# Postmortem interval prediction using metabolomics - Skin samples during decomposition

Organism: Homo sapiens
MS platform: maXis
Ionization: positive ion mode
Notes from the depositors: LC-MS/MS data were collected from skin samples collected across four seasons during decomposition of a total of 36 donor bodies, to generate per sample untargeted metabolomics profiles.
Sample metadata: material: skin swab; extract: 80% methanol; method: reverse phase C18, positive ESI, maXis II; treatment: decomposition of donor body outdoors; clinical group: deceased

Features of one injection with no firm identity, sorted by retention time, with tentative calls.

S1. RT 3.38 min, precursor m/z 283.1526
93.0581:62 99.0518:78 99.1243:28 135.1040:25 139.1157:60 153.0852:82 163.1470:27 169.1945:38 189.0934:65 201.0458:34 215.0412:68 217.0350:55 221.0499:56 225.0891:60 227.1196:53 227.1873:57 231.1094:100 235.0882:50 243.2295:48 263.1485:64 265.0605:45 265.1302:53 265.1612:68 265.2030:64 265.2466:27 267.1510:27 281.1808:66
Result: Losses from the precursor: HF to 263.1485. No formula scored well. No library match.

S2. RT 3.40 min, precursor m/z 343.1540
81.0705:4 93.0718:4 97.0647:3 99.0355:3 105.0223:5 105.0361:13 106.0207:3 107.0473:4 125.0891:4 139.0736:3 163.0276:3 163.0764:100[C10H11O2+] 163.1055:4 164.0785:17 165.0737:4 181.0540:4 181.1171:3 183.0994:3 239.0809:5 260.0729:3 279.0709:3 291.1646:3 297.0910:4 327.1920:5
Result: [M+H]+ of C20H22O5; best candidate, uncertain: Di(propylene glycol) dibenzoate, CC(COCC(C)OC(=O)c1ccccc1)OC(=O)c1ccccc1.
Ranked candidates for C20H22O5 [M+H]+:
  52% Di(propylene glycol) dibenzoate, CC(COCC(C)OC(=O)c1ccccc1)OC(=O)c1ccccc1
  5% 2-(2-benzoyloxypropoxy)propyl benzoate, CC(COC(=O)c1ccccc1)OCC(C)OC(=O)c1ccccc1
  43% other

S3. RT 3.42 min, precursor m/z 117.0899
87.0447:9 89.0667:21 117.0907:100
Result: Ion formula C6H13O2+; adduct and structure open. A better scan would help confirm this.

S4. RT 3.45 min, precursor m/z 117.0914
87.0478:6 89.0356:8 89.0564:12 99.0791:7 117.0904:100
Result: Likely formula C6H12O2 ([M+H]+, ion C6H13O2+).

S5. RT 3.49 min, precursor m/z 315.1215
105.0333:6[C7H5O+ benzoyl] 107.0476:13[C7H7O+ (piece *C(=O)c1ccccc1)] 121.0648:3 133.0689:6 149.0204:8 149.0591:100[C9H9O2+ (piece *CCOC(=O)c1ccccc1)] 150.0666:16 279.1578:3 281.1580:7 313.0674:3
Result: Likely Diethylene glycol dibenzoate, O=C(OCCOCCOC(=O)c1ccccc1)c1ccccc1 (C18H18O5, [M+H]+).
Ranked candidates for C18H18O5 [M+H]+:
  86% Diethylene glycol dibenzoate, O=C(OCCOCCOC(=O)c1ccccc1)c1ccccc1
  14% other

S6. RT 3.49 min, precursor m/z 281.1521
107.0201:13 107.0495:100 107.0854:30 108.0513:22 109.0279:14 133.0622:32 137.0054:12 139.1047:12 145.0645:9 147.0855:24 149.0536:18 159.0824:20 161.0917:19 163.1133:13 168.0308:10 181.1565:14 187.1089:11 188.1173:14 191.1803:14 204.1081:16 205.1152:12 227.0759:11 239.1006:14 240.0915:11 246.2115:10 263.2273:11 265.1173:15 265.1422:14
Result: Ion formula C19H21O2+; adduct and structure open. Some main peaks are unassigned, so the spectrum may be mixed.

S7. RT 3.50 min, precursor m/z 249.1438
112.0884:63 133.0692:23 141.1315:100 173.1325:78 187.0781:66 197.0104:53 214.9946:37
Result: Best ion formula, uncertain: C13H22NaO3+. This ion alone may not settle the call.

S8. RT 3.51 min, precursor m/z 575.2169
133.1073:5 159.0709:4 197.0103:5[C8H5O6+] 197.1180:6[C11H17O3+] 221.1379:5 234.0624:6 235.0981:5[C13H15O4+] 237.1552:6 241.1660:7 243.0995:4 259.1013:8[C8H19O9+] 261.1071:7[C13H18NaO4+] 287.0688:5 291.1531:5 301.0612:9 337.0985:26 338.1149:6 349.1617:5 364.1032:4 365.0471:6 365.1325:100[C20H22NaO5+] 366.1362:30 367.2185:4 430.1278:4 435.0870:5 450.1653:7 455.3013:5 572.2525:4
Result: Best ion formula, uncertain: C31H36NaO9+. A better scan would help confirm this.

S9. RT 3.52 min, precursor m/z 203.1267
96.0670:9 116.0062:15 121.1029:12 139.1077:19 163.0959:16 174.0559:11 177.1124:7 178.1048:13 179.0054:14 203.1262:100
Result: Ion formula C10H19O4+; adduct and structure open. A better scan would help confirm this.

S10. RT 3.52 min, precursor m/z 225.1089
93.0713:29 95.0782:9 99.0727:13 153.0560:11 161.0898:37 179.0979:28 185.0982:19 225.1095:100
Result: Best ion formula, uncertain: C12H17O4+. A better scan would help confirm this.

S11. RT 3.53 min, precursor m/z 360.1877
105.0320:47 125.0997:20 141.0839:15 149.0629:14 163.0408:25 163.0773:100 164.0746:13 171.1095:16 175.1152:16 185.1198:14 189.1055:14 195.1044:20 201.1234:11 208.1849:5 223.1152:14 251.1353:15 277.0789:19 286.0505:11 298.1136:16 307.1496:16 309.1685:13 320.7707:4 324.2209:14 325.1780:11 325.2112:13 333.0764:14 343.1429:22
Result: Best ion formula, uncertain: C13H30NO10+. This spectrum alone may not be enough to confirm it.

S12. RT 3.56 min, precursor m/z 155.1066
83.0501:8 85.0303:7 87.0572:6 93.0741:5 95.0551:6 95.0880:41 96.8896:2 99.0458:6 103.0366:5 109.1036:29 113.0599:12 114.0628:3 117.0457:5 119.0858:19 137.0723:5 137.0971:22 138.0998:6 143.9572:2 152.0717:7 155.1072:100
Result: Ion formula C9H15O2+; adduct and structure open. A better scan would help confirm this.

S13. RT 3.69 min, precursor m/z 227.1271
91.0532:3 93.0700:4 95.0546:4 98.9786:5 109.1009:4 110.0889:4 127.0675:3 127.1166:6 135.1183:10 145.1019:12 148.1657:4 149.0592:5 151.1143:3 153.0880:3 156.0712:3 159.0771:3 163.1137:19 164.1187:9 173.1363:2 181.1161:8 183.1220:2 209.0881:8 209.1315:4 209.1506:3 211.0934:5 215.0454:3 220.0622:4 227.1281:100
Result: Likely formula C12H18O4 ([M+H]+, ion C12H19O4+).

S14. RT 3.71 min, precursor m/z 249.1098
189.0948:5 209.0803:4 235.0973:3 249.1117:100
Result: Ion formula C12H18NaO4+; adduct and structure open. This ion alone may not settle the call.

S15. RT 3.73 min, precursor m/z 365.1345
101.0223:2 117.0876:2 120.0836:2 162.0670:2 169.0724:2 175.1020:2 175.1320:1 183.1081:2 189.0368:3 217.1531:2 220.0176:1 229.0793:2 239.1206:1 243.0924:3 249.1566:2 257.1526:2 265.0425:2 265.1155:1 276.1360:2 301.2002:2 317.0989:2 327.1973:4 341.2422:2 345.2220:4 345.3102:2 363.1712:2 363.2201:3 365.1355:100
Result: Ion formula C20H22NaO5+; adduct and structure open. This ion alone may not settle the call.

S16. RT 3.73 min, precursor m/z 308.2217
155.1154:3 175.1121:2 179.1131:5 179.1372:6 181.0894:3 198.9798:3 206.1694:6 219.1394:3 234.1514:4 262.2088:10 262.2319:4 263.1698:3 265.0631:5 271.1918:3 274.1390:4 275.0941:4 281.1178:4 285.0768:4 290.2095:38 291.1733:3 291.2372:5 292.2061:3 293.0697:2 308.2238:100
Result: Best ion formula, uncertain: C18H30NO3+. A better scan would help confirm this.

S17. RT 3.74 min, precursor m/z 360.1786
105.0317:12 142.0568:18 151.0754:13[C9H11O2+] 162.0409:8[C5H8NO5+] 163.0421:29 163.0746:100[C10H11O2+] 165.0708:8[C13H9+] 197.0095:7 225.1468:5[C13H21O3+] 245.1416:10 266.1906:8 311.1874:4 312.1469:10 341.1846:5 343.1107:7 345.1431:7 358.2243:7
Result: Best ion formula, uncertain: C20H26NO5+. A better scan would help confirm this.
Ranked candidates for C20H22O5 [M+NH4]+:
  30% Di(propylene glycol) dibenzoate, CC(COCC(C)OC(=O)c1ccccc1)OC(=O)c1ccccc1
  5% 3-(2-benzoyloxypropoxy)propyl benzoate, CC(COCCCOC(=O)c1ccccc1)OC(=O)c1ccccc1
  65% other

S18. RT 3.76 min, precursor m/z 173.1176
93.0724:6 95.0702:8 95.0888:13 99.0840:4 109.0689:5 109.1017:15[C8H13+] 110.1122:5 113.0601:9[C6H9O2+] 119.0791:10 137.0932:8 138.0985:5 155.1074:100[C9H15O2+] 156.1080:3 173.1181:4[C9H17O3+ (precursor)]
Result: Likely formula C9H16O3 ([M+H]+, ion C9H17O3+). A better scan would help confirm this.
Ranked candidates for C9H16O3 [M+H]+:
  20% Hexacyclonate, O=C(O)CC1(CO)CCCCC1
  7% 6-(2-hydroxybutyl)oxan-2-one, CCC(O)CC1CCCC(=O)O1
  7% FA 9:1+1O, O=CCCCCCCCC(=O)O
  6% 8-oxo-nonanoic acid, CC(=O)CCCCCCC(=O)O
  60% other

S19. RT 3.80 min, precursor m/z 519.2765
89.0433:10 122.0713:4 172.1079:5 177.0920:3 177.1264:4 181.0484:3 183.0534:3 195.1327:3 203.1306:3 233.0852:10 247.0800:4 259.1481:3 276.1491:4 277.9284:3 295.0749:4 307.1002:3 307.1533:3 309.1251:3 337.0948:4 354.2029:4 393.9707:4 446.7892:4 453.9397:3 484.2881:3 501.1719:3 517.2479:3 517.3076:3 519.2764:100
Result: Best ion formula, uncertain: C23H44NaO11+. This ion alone may not settle the call.
